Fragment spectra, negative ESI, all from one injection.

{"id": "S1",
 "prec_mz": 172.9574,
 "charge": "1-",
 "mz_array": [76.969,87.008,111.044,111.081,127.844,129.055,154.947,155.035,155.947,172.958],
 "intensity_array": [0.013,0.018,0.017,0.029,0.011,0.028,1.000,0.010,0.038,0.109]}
Losses from the precursor: H2O to 154.947. Formula candidates: C7H3Cl2O- (47% of fragment height). If right, neutral C7H4Cl2O, [M-H]-. Eluted at 7.7 min. CE 35.

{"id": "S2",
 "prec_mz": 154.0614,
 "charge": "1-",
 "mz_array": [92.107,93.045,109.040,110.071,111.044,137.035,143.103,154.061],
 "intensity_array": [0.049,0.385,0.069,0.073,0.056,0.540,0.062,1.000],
 "assignment": ["","C5H5N2-","C5H5N2O-","C5H8N3-","","C6H5N2O2-","","precursor"]}
[M-H]- of C6H9N3O2, probably histidine, NC(Cc1c[nH]cn1)C(=O)O. Likely class: Carboxylic acids and derivatives. Estimated probability 0.74. Eluted at 7.7 min. CE 35.
Ranked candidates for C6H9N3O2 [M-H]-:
- histidine, NC(Cc1c[nH]cn1)C(=O)O 74%
- NC(Cc1cn2n1C2)C(=O)O 10%
- something else 16%

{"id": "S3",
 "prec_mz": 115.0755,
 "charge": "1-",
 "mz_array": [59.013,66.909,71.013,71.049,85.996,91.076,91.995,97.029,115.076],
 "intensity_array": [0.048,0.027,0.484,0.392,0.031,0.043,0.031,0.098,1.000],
 "assignment": ["C2H3O2-","","C3H3O2-","C4H7O-","","","","","precursor"]}
Best ion formula, uncertain: C6H11O2-. A better scan would help confirm this. Estimated probability 0.83. The spectrum may be mixed. Eluted at 7.9 min. CE 35.
Ranked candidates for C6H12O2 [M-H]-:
- 4-Methylvaleric acid, CC(C)CCC(=O)O 23%
- 2-ethylbutyric acid, CCC(CC)C(=O)O 12%
- hexanoate, CCCCCC(=O)O 8%
- 2-Methylvaleric Acid, CCCC(C)C(=O)O 3%
- something else 54%

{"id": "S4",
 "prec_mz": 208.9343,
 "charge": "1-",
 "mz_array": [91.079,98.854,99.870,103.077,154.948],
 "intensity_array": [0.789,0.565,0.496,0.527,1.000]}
Best ion formula, uncertain: C7H4Cl3O-. Some main peaks are unassigned, so the spectrum may be mixed. Eluted at 7.9 min. CE 35.

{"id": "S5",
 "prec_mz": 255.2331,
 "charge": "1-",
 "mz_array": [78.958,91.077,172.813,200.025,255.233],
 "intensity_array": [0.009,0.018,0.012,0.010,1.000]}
Best ion formula, uncertain: C16H31O2-. Eluted at 7.9 min. CE 35.

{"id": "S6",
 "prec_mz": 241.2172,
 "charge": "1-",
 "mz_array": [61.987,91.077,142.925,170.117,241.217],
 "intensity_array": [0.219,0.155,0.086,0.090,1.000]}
Best ion formula, uncertain: C15H29O2-. Eluted at 8.0 min. CE 35.

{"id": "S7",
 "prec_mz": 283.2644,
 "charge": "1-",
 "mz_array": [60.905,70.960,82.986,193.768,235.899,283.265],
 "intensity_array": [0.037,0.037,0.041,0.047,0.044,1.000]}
Best ion formula, uncertain: C18H35O2-. Eluted at 8.2 min. CE 35.

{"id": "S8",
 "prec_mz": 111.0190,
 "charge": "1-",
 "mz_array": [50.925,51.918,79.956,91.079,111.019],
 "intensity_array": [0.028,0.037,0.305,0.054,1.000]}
Reads as inorganic or metal-containing ion. Estimated probability 0.65. Eluted at 8.2 min. CE 35.

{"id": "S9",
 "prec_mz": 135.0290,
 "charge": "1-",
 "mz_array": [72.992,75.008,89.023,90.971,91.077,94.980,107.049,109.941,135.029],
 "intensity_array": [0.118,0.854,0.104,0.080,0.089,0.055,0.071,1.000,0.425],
 "assignment": ["C2HO3-","C2H3O3-","C3H5O3-","","","","","","precursor"]}
Best ion formula, uncertain: C4H7O5-. The call may need more than this one scan. Estimated probability 0.62. Eluted at 8.3 min. CE 35.

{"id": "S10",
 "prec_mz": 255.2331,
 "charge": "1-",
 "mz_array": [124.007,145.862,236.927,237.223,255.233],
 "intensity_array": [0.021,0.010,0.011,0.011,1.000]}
Best ion formula, uncertain: C16H31O2-. Eluted at 8.3 min. CE 35.

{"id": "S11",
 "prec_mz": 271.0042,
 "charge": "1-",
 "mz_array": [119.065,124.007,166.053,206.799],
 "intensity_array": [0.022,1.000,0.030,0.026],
 "assignment": ["","C2H6NO3S-","",""]}
Best ion formula, uncertain: C4H12N2NaO6S2-. This ion alone may not settle the call. Estimated probability 0.75. Eluted at 8.4 min. CE 35.

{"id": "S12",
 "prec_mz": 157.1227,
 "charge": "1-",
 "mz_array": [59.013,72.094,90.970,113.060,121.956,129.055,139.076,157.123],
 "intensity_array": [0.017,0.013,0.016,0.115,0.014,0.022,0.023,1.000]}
Formula candidates: C9H17O2- (52% of fragment height). If right, neutral C9H18O2, [M-H]-. If C9H17O2-: main product ions: 113.060 C6H9O2-, 59.013 C2H3O2-. Eluted at 8.4 min. CE 35.

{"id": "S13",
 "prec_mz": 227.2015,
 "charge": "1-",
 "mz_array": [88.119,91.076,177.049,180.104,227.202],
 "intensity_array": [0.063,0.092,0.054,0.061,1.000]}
Best ion formula, uncertain: C14H27O2-. The spectrum may be mixed. Eluted at 8.4 min. CE 35.

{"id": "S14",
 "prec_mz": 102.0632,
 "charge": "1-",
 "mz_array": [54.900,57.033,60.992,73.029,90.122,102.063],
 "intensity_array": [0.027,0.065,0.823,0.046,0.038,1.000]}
Unassigned. Eluted at 8.5 min. CE 35.

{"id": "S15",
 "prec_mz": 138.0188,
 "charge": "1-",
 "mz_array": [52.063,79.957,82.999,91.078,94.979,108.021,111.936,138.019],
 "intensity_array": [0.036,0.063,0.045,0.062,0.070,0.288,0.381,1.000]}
Reads as inorganic or metal-containing ion. Estimated probability 0.80. Eluted at 8.5 min. CE 35.

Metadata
Organism: Mus musculus
Mass spectrometer: Thermo Q Exactive Orbitrap
Sample: material: primary NK cells from spleen; treatment: IL-2 and IL-15 stimulation
Title: Primary human and mouse NK cell metabolomics
Accession: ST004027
